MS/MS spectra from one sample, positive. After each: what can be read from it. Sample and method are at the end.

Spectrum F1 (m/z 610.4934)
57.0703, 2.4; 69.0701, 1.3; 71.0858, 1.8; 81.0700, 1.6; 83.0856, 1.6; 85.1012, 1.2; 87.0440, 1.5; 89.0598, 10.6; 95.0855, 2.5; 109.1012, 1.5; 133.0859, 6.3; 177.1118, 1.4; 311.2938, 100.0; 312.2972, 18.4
[M+NH4]+ of C32H64O9; a weak lead is CCCCCCCCCCCCCCCCCC(=O)OCCOCCOCCOCCOCCOCCOCCO or something close to it. This scan alone may not settle the call. Confidence 0.53. It comes off at 332 s.
Candidates for C32H64O9 [M+NH4]+, with the chance of each: CCCCCCCCCCCCCCCCCC(=O)OCCOCCOCCOCCOCCOCCOCCO, p=0.53; not listed, p=0.47
Peak assignments: 311.2938 C20H39O2+

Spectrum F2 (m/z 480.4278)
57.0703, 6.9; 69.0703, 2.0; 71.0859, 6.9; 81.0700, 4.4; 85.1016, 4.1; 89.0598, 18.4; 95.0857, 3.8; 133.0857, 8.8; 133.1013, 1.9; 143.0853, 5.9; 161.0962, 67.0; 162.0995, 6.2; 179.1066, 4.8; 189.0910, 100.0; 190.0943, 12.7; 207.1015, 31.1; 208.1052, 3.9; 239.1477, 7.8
Ion formula C26H58NO6+; adduct and structure open. This scan alone may not settle the call. It comes off at 332 s.

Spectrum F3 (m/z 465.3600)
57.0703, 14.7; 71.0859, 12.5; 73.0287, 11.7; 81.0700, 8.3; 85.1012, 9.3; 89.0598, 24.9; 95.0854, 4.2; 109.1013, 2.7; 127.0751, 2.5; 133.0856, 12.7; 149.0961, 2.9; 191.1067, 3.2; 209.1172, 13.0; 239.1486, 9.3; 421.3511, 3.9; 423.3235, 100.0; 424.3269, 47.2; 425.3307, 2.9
Low-mass fragments fit 89.0598 C4H9O2+, 85.1012 C6H13+, 81.0700 C6H9+, 73.0287 C3H5O2+, 71.0859 C5H11+, 57.0703 C4H9+. It comes off at 333 s.

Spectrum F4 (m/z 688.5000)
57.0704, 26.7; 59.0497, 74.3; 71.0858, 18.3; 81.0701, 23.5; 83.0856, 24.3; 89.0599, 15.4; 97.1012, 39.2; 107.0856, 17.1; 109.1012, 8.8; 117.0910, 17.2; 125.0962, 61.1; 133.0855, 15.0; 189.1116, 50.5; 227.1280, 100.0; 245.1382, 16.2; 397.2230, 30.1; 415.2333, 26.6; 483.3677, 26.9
Tentative composition C37H70NO10+. It comes off at 334 s.
Peak assignments: 57.0704 C4H9+; 59.0497 C3H7O+; 71.0858 C5H11+; 81.0701 C6H9+; 83.0856 C6H11+; 97.1012 C7H13+; 107.0856 C8H11+; 109.1012 C8H13+; 117.0910 C6H13O2+; 125.0962 C8H13O+; 189.1116 C9H17O4+; 227.1280 C12H19O4+; 245.1382 C12H21O5+; 415.2333 C21H35O8+; 483.3677 C28H51O6+

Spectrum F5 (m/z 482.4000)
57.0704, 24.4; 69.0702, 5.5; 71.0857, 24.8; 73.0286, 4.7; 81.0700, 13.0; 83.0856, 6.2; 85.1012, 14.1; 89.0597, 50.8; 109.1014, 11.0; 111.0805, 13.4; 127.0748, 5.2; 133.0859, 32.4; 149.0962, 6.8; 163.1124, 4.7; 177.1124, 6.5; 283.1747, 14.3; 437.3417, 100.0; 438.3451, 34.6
Tentative composition C32H52NO2+. This ion alone may not settle the call. Confidence 0.54. It comes off at 334 s.
Peak assignments: 57.0704 C4H9+; 69.0702 C5H9+; 71.0857 C5H11+; 73.0286 C3H5O2+; 81.0700 C6H9+; 83.0856 C6H11+; 85.1012 C6H13+; 109.1014 C8H13+; 111.0805 C7H11O+; 127.0748 C7H11O2+; 149.0962 C10H13O+; 163.1124 C11H15O+; 437.3417 C30H45O2+ (C2H7N lost)

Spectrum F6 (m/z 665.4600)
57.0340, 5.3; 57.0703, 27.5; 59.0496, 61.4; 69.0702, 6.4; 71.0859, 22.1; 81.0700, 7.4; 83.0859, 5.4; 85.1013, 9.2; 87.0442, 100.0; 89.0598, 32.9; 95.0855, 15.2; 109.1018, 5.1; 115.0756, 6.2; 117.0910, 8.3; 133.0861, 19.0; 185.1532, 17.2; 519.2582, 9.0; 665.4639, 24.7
Tentative composition C36H66NaO9+. It comes off at 337 s.
Peak assignments: 57.0340 C3H5O+; 57.0703 C4H9+; 59.0496 C3H7O+; 69.0702 C5H9+; 71.0859 C5H11+; 81.0700 C6H9+; 83.0859 C6H11+; 85.1013 C6H13+; 87.0442 C4H7O2+; 95.0855 C7H11+; 109.1018 C8H13+; 115.0756 C6H11O2+; 117.0910 C6H13O2+; 185.1532 C11H21O2+; 665.4639 C36H66NaO9+ precursor

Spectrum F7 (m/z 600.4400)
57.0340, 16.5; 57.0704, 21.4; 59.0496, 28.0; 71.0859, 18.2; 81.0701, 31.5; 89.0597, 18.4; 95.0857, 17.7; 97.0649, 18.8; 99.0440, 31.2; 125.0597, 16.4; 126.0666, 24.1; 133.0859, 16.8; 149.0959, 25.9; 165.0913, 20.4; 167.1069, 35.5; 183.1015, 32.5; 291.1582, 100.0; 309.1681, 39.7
Low-mass fragments fit 95.0857 C7H11+, 89.0597 C4H9O2+, 81.0701 C6H9+, 71.0859 C5H11+, 59.0496 C3H7O+, 57.0704 C4H9+, 57.0340 C3H5O+. It comes off at 338 s.

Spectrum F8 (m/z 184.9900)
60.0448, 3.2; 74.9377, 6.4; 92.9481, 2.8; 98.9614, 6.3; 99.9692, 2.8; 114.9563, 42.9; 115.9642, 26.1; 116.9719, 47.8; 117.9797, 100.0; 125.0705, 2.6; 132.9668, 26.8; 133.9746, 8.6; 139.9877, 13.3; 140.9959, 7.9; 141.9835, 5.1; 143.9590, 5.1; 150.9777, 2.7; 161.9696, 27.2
Reads as inorganic or metal-containing ion. Confidence 0.80. It comes off at 338 s.

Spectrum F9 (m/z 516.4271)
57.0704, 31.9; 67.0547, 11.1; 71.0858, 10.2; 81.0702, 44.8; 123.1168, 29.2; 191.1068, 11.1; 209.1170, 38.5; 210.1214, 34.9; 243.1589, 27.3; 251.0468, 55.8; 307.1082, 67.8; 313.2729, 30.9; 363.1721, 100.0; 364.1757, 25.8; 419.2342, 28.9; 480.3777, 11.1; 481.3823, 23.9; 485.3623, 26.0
Ion formula C29H58NO6+; adduct and structure open. Some main peaks are unassigned, so the spectrum may be mixed. It comes off at 338 s.

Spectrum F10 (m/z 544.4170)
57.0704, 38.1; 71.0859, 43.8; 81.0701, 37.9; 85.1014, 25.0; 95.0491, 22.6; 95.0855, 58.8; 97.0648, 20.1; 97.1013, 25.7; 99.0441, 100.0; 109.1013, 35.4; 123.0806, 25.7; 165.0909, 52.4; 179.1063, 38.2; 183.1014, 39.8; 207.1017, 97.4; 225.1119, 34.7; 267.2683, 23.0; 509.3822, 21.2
Ion C30H58NO7+, likely [M+NH4]+ of C30H54O7; structure open. Confidence 0.85. It comes off at 340 s.
Peak assignments: 57.0704 C4H9+; 71.0859 C5H11+; 81.0701 C6H9+; 85.1014 C6H13+; 95.0491 C6H7O+; 95.0855 C7H11+; 97.0648 C6H9O+; 97.1013 C7H13+; 99.0441 C5H7O2+; 109.1013 C8H13+; 123.0806 C8H11O+; 165.0909 C10H13O2+; 179.1063 C11H15O2+; 183.1014 C10H15O3+; 207.1017 C12H15O3+; 225.1119 C12H17O4+; 267.2683 C18H35O+; 509.3822 C30H53O6+ (H2O + NH3 lost)

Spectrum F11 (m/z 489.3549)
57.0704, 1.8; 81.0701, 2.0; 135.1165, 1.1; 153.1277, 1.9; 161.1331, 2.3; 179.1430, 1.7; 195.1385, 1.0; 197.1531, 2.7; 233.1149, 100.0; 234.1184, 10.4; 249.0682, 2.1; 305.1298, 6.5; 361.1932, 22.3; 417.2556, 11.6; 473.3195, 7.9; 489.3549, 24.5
Ion C28H50NaO5+, likely [M+Na]+ of C28H50O5; structure open. Confidence 0.90. It comes off at 340 s.
Peak assignments: 233.1149 C12H18NaO3+; 489.3549 C28H50NaO5+ precursor

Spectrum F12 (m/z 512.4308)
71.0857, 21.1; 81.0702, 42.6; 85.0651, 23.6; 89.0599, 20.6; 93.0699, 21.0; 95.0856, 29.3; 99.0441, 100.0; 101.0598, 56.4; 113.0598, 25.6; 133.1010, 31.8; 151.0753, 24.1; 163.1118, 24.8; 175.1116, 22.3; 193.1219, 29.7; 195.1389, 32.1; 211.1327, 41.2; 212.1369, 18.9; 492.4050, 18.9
Ion C30H58NO5+, likely [M+NH4]+ of C30H54O5; structure open. This scan alone may not settle the call. Confidence 0.72. It comes off at 341 s.
Peak assignments: 71.0857 C5H11+; 81.0702 C6H9+; 85.0651 C5H9O+; 93.0699 C7H9+; 95.0856 C7H11+; 99.0441 C5H7O2+; 101.0598 C5H9O2+; 113.0598 C6H9O2+; 133.1010 C10H13+; 151.0753 C9H11O2+; 163.1118 C11H15O+; 175.1116 C12H15O+; 193.1219 C12H17O2+; 195.1389 C12H19O2+; 211.1327 C12H19O3+

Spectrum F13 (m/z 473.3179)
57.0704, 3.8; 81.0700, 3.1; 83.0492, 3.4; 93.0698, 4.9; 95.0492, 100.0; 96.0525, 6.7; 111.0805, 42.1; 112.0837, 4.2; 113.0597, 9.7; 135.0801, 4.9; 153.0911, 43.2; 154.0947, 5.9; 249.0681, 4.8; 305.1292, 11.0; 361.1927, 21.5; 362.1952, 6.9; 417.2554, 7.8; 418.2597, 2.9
Ion formula C29H46O3P+; adduct and structure open. This scan alone may not settle the call. It comes off at 341 s.

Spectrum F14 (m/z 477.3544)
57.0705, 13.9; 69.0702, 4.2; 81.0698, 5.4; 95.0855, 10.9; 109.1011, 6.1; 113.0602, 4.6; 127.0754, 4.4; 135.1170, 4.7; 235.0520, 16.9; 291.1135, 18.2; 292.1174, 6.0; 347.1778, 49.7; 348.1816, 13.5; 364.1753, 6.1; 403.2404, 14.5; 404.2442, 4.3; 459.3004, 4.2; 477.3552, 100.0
Tentative composition C27H50NaO5+. This scan alone may not settle the call. It comes off at 342 s.

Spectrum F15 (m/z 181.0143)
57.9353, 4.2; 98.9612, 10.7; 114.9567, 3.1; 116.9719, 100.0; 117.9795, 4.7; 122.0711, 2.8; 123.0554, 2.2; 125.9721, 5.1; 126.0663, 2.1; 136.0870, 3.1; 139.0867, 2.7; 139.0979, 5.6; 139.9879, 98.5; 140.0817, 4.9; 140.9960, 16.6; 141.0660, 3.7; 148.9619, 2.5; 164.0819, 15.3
Probably not a sample metabolite as such: nickel adduct ion, NiC6H9N3+. Confidence 0.54. It comes off at 344 s.

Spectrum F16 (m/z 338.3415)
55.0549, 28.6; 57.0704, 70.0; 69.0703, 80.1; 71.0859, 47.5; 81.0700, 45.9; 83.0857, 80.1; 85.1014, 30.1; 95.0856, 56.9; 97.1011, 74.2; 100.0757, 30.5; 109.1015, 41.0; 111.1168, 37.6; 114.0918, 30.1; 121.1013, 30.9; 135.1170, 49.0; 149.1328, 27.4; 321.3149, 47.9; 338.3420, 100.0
Ion C22H44NO+, likely [M+H]+ of C22H43NO; structure open. Confidence 0.94. It comes off at 345 s.
Peak assignments: 55.0549 C4H7+; 57.0704 C4H9+; 69.0703 C5H9+; 71.0859 C5H11+; 81.0700 C6H9+; 83.0857 C6H11+; 85.1014 C6H13+; 95.0856 C7H11+; 97.1011 C7H13+; 100.0757 C5H10NO+; 109.1015 C8H13+; 111.1168 C8H15+; 114.0918 C6H12NO+; 121.1013 C9H13+; 135.1170 C10H15+; 149.1328 C11H17+; 321.3149 C22H41O+ (NH3 lost); 338.3420 C22H44NO+ precursor

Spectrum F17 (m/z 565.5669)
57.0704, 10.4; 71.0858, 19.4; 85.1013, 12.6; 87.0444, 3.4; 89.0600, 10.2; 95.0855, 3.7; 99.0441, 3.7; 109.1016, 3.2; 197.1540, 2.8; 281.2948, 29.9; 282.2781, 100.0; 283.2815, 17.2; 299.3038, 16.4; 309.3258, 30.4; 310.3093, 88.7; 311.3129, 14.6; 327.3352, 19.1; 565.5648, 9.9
Likely N-[2-(hexadecanoylamino)ethyl]octadecanamide, CCCCCCCCCCCCCCCCCC(=O)NCCNC(=O)CCCCCCCCCCCCCCC or a close isomer (C36H72N2O2, [M+H]+). Confidence 0.72. It comes off at 346 s.
Candidates for C36H72N2O2 [M+H]+, with the chance of each: N-[2-(hexadecanoylamino)ethyl]octadecanamide, CCCCCCCCCCCCCCCCCC(=O)NCCNC(=O)CCCCCCCCCCCCCCC, p=0.72; not listed, p=0.28
Peak assignments: 57.0704 C4H9+; 71.0858 C5H11+; 85.1013 C6H13+; 281.2948 C18H37N2+; 282.2781 C18H36NO+; 299.3038 C18H39N2O+; 309.3258 C20H41N2+; 310.3093 C20H40NO+; 327.3352 C20H43N2O+; 565.5648 C36H73N2O2+ precursor

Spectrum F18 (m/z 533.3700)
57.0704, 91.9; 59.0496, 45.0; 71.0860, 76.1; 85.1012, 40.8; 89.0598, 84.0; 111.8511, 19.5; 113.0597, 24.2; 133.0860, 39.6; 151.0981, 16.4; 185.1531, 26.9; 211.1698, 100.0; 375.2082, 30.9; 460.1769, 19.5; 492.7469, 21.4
Low-mass fragments fit 89.0598 C4H9O2+, 85.1012 C6H13+, 71.0860 C5H11+, 59.0496 C3H7O+, 57.0704 C4H9+. Ranked ion formulas (unconfirmed): C28H53O9+, score 0.43. It comes off at 347 s.

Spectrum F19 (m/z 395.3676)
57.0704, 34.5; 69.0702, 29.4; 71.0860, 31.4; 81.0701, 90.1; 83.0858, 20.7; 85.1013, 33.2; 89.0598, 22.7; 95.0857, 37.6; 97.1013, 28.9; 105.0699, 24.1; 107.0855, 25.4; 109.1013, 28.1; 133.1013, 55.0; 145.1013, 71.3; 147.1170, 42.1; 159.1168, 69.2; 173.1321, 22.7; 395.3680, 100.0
Ion C29H47+, likely [M+H-2H2O]+ of C29H50O2; structure open. Confidence 0.86. It comes off at 347 s.
Peak assignments: 57.0704 C4H9+; 69.0702 C5H9+; 71.0860 C5H11+; 81.0701 C6H9+; 83.0858 C6H11+; 85.1013 C6H13+; 95.0857 C7H11+; 97.1013 C7H13+; 105.0699 C8H9+; 107.0855 C8H11+; 109.1013 C8H13+; 133.1013 C10H13+; 145.1013 C11H13+; 147.1170 C11H15+; 159.1168 C12H15+; 173.1321 C13H17+; 395.3680 C29H47+ precursor

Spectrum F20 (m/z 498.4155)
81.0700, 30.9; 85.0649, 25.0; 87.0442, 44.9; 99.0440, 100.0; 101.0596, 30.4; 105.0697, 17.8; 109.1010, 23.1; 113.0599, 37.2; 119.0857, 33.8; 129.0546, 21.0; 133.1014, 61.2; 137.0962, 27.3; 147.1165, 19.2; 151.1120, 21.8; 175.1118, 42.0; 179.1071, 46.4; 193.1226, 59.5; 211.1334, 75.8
Tentative composition C29H56NO5+. This ion alone may not settle the call. Confidence 0.66. It comes off at 347 s.
Peak assignments: 81.0700 C6H9+; 85.0649 C5H9O+; 87.0442 C4H7O2+; 99.0440 C5H7O2+; 101.0596 C5H9O2+; 105.0697 C8H9+; 109.1010 C8H13+; 113.0599 C6H9O2+; 119.0857 C9H11+; 129.0546 C6H9O3+; 133.1014 C10H13+; 137.0962 C9H13O+; 147.1165 C11H15+; 151.1120 C10H15O+; 175.1118 C12H15O+; 179.1071 C11H15O2+; 193.1226 C12H17O2+; 211.1334 C12H19O3+

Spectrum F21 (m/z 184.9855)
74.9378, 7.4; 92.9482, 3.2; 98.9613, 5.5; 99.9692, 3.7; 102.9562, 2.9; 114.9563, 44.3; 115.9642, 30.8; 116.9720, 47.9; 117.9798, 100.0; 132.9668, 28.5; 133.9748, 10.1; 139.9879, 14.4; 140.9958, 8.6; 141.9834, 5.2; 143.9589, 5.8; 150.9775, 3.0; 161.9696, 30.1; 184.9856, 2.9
Reads as inorganic or metal-containing ion. Confidence 0.80. It comes off at 349 s.

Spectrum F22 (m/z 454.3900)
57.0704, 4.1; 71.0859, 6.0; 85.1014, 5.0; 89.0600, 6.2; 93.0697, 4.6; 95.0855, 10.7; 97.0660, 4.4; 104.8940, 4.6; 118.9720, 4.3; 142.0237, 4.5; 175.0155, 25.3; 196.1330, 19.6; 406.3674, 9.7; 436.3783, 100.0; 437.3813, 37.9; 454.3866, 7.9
Ion formula C27H52NO4+; adduct and structure open. This scan alone may not settle the call. Confidence 0.96. It comes off at 351 s.
Peak assignments: 57.0704 C4H9+; 71.0859 C5H11+; 85.1014 C6H13+; 93.0697 C7H9+; 95.0855 C7H11+; 97.0660 C6H9O+; 196.1330 C11H18NO2+; 406.3674 C26H48NO2+ (CH4O2 lost); 436.3783 C27H50NO3+ (H2O lost); 454.3866 C27H52NO4+ precursor

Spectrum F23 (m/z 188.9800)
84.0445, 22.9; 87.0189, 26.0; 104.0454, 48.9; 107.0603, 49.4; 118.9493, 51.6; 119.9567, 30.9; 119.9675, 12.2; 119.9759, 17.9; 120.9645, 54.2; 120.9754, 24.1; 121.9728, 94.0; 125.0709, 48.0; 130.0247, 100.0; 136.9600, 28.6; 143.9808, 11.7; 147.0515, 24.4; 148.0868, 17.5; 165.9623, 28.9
Reads as inorganic or metal-containing ion. This scan alone may not settle the call. Confidence 0.78. It comes off at 353 s.

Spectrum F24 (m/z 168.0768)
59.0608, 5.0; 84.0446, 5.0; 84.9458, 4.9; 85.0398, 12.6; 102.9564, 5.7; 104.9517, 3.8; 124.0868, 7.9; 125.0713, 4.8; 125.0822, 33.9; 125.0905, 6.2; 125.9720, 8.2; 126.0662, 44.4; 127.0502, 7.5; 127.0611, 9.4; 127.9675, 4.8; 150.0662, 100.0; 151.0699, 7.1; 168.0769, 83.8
Ion C7H10N3O2+, likely [M+H]+ of C7H9N3O2; structure open. Confidence 0.86. It comes off at 354 s.
Peak assignments: 59.0608 C2H7N2+; 84.0446 C4H6NO+ (C3H4N2O lost); 85.0398 C3H5N2O+ (C4H5NO lost); 124.0868 C6H10N3+ (CO2 lost); 125.0713 C6H9N2O+ (HNCO lost); 126.0662 C5H8N3O+ (C2H2O lost); 127.0502 C5H7N2O2+ (C2H3N lost); 150.0662 C7H8N3O+ (H2O lost); 168.0769 C7H10N3O2+ precursor

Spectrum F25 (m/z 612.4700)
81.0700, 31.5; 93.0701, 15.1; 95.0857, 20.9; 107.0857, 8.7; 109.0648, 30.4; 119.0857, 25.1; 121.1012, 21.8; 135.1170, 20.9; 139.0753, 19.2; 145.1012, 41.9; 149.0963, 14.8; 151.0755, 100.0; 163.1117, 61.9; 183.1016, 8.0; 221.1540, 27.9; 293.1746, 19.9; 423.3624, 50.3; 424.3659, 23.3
Low-mass fragments fit 145.1012 C11H13+, 135.1170 C10H15+, 121.1012 C9H13+, 119.0857 C9H11+, 107.0857 C8H11+, 95.0857 C7H11+, 93.0701 C7H9+, 81.0700 C6H9+. It comes off at 354 s.

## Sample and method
Source: Homo sapiens
MS platform: Q Exactive
Sample metadata: extract: ethanol-water (9:1); method: C18 reverse phase, positive ESI, Q Exactive; material: arm skin swab; time: day 4
Tags: SEED, untargeted metabolomics, fecal
Accession: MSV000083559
